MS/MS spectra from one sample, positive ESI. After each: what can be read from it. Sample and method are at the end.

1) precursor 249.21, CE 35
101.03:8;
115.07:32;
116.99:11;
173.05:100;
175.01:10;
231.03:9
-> Tentative composition C13H29O4+. The call may need more than this one scan. Observed at 9.0 min.

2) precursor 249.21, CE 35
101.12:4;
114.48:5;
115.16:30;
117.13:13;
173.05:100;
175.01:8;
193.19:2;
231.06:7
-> Tentative composition C13H29O4+. The call may need more than this one scan. Observed at 9.1 min.

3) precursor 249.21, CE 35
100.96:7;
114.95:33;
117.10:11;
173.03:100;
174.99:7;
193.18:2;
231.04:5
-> Tentative composition C13H29O4+. The call may need more than this one scan. Observed at 9.1 min.

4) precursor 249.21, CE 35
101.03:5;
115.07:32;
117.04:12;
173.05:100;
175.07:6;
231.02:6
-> Tentative composition C13H29O4+. The call may need more than this one scan. Observed at 9.1 min.

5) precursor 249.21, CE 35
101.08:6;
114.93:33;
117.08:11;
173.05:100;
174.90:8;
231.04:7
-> Tentative composition C13H29O4+. The call may need more than this one scan. Observed at 9.2 min.

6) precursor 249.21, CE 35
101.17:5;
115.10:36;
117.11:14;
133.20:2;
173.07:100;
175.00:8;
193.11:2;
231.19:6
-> Tentative composition C13H29O4+. The call may need more than this one scan. Observed at 9.2 min.

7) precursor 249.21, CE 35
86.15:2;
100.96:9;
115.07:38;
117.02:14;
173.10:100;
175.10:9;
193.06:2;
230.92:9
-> Tentative composition C13H29O4+. The call may need more than this one scan. Observed at 9.2 min.

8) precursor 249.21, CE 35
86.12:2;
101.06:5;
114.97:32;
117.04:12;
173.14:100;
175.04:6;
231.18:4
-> Tentative composition C13H29O4+. The call may need more than this one scan. Observed at 9.3 min.

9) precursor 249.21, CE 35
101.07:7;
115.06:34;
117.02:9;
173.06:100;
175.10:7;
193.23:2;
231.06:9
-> Tentative composition C13H29O4+. The call may need more than this one scan. Observed at 9.3 min.

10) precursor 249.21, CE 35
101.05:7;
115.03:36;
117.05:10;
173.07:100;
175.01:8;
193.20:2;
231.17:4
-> Tentative composition C13H29O4+. The call may need more than this one scan. Observed at 9.3 min.

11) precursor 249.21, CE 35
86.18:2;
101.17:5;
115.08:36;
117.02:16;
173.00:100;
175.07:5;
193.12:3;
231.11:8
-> Tentative composition C13H29O4+. The call may need more than this one scan. Observed at 9.4 min.

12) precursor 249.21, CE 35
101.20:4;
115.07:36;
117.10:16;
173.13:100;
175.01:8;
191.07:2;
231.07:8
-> Tentative composition C13H29O4+. The call may need more than this one scan. Observed at 9.4 min.

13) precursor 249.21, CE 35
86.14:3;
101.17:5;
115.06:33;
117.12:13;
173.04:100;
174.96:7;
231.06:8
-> Tentative composition C13H29O4+. The call may need more than this one scan. Observed at 10.6 min.

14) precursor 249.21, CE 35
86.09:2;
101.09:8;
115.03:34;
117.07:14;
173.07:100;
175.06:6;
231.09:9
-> Tentative composition C13H29O4+. The call may need more than this one scan. Observed at 10.8 min.

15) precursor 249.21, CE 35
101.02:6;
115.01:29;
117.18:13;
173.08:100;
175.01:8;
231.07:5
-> Tentative composition C13H29O4+. The call may need more than this one scan. Observed at 10.8 min.

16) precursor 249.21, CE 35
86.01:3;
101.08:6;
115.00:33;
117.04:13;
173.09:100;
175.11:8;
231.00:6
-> Tentative composition C13H29O4+. The call may need more than this one scan. Observed at 10.9 min.

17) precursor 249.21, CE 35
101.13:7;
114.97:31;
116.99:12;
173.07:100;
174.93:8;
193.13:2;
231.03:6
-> Tentative composition C13H29O4+. The call may need more than this one scan. Observed at 10.9 min.

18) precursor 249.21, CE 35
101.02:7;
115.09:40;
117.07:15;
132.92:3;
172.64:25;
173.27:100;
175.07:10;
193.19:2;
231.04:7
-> Tentative composition C13H29O4+. The call may need more than this one scan. Observed at 11.0 min.

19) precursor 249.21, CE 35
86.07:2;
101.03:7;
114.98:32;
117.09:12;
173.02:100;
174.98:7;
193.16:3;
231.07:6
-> Tentative composition C13H29O4+. The call may need more than this one scan. Observed at 11.3 min.

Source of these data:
Title: Comparison of leaf metabolites among spinach varieties 2
Accession: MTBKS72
